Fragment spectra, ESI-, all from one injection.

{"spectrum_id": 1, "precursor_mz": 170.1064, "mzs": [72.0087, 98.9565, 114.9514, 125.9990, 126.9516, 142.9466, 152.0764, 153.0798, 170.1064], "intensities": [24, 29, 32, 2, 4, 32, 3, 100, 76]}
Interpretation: Mass differences fit NH3 to 153.0798. No confident formula. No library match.

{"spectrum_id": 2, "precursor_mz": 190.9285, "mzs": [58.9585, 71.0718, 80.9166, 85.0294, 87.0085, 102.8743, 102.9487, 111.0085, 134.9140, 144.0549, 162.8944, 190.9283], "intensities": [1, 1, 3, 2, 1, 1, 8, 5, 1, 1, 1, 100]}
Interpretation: No confident formula. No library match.

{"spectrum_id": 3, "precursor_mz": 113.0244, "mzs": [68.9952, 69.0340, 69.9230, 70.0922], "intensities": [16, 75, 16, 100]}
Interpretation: Ion C5H5O3-, likely [M-H]- of C5H6O3; structure open. Much of the strong signal is not assigned to this ion.

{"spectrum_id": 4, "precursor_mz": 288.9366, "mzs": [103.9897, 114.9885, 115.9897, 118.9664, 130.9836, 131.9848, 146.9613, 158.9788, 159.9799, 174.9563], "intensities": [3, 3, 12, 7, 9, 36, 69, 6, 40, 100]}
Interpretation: Reads as inorganic or metal-containing ion. (p = 0.80).

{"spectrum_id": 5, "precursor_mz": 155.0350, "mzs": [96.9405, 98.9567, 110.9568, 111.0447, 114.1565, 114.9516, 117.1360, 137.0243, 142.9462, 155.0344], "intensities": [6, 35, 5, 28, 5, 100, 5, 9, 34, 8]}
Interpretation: Ion C7H7O4-, likely [M-H]- of C7H8O4; structure open. Much of the strong signal is not assigned to this ion.

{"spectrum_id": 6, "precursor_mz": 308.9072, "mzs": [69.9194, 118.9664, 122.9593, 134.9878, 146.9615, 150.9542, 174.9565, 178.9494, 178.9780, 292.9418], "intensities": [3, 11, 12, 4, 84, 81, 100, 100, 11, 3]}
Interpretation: Reads as inorganic or metal-containing ion. (p = 0.80).

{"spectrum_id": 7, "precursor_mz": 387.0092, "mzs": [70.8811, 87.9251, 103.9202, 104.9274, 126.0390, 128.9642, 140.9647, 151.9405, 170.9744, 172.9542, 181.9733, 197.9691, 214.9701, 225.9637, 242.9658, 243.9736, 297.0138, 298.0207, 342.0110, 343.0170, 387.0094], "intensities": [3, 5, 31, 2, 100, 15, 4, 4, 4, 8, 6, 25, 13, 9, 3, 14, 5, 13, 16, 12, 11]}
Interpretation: Reads as inorganic or metal-containing ion. (p = 0.80).

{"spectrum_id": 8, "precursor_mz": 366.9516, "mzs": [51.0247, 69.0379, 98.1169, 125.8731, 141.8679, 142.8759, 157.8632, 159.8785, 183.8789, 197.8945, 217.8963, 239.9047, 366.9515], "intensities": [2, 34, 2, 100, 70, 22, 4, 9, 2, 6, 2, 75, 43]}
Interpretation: Reads as inorganic or metal-containing ion. (p = 0.80).

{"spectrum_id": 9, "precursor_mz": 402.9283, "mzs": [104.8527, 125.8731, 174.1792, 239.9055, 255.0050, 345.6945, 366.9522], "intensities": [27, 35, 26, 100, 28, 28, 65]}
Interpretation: Reads as inorganic or metal-containing ion. (p = 0.65).

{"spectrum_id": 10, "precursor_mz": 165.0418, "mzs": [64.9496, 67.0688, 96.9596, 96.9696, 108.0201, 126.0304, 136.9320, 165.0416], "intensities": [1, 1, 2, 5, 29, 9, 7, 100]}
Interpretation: Formula candidates: C6H5N4O2- (50% of fragment height). The first would be C6H6N4O2 as [M-H]-. If C6H5N4O2-: fragments: 126.0304 C4H4N3O2-, 108.0201 C4H2N3O-. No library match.

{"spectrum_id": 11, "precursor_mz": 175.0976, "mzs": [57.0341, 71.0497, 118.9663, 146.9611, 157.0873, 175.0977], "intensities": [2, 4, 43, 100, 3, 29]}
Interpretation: Ion formula probably C8H15O4-. Much of the strong signal is not assigned to this ion.

{"spectrum_id": 12, "precursor_mz": 189.0768, "mzs": [79.9571, 99.0813, 109.0294, 127.0764, 143.8661, 189.0765], "intensities": [9, 4, 100, 8, 3, 3], "label": ["", "", "C6H5O2-", "C7H11O2-", "", "C8H13O5- (precursor)"]}
Interpretation: Ion C8H13O5-, likely [M-H]- of C8H14O5; structure open. (p = 0.88).

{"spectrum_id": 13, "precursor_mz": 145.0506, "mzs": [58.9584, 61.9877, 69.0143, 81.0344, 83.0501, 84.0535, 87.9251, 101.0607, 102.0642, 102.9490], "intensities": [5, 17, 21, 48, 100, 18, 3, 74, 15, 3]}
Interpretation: Mass differences fit CO2 to 101.0607, CH2O2 + H2O to 81.0344. Formula candidates: C6H9O4- (45% of fragment height). If C6H9O4-: assigned ions: 101.0607 C5H9O2-, 83.0501 C5H7O-, 81.0344 C5H5O-. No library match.

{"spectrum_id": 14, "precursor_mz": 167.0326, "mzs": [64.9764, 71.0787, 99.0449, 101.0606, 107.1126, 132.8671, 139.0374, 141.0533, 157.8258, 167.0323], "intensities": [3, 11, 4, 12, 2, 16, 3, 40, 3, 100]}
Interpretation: No confident formula. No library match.

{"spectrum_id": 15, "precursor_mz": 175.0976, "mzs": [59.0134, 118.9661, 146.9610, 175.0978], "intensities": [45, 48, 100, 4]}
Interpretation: Ion formula probably C8H15O4-. Much of the strong signal is not assigned to this ion.

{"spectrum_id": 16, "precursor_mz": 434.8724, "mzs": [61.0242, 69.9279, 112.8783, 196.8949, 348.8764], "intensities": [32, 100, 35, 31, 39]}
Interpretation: Reads as inorganic or metal-containing ion. (p = 0.65).

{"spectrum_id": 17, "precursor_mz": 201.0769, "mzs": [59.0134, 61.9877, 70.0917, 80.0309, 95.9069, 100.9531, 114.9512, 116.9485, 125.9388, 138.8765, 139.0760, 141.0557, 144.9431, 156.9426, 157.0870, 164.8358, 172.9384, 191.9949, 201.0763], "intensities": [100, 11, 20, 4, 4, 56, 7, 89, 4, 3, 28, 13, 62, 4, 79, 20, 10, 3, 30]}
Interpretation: Ion formula probably C9H13O5-. Much of the strong signal is not assigned to this ion.

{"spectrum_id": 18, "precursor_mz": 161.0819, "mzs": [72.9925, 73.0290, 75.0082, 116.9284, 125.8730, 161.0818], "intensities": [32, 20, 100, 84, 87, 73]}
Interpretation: Ion formula C7H13O4-; adduct and structure open.

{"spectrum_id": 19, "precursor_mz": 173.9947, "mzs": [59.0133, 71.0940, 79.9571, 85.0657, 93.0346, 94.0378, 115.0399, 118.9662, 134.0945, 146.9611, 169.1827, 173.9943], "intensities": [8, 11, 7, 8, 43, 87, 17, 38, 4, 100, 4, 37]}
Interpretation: Mass differences fit SO3 to 94.0378. No confident formula. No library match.

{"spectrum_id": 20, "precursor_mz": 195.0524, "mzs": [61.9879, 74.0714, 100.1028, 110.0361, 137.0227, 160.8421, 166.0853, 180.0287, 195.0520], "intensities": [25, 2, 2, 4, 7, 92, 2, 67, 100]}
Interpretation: Ion formula C7H7N4O3-; adduct and structure open.

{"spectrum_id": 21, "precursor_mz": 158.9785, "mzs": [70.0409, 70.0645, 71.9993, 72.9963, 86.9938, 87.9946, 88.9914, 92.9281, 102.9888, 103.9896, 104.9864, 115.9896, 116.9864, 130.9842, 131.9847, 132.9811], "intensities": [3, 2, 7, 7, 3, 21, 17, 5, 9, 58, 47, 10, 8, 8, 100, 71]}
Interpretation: Reads as inorganic or metal-containing ion. (p = 0.80).

{"spectrum_id": 22, "precursor_mz": 204.9812, "mzs": [125.0243, 125.8732, 160.8418, 204.9811], "intensities": [100, 14, 4, 10], "label": ["C6H5O3-", "", "", "C6H5O6S- (precursor)"]}
Interpretation: Ion C6H5O6S-, likely [M-H]- of C6H6O6S; structure open. (p = 0.71).
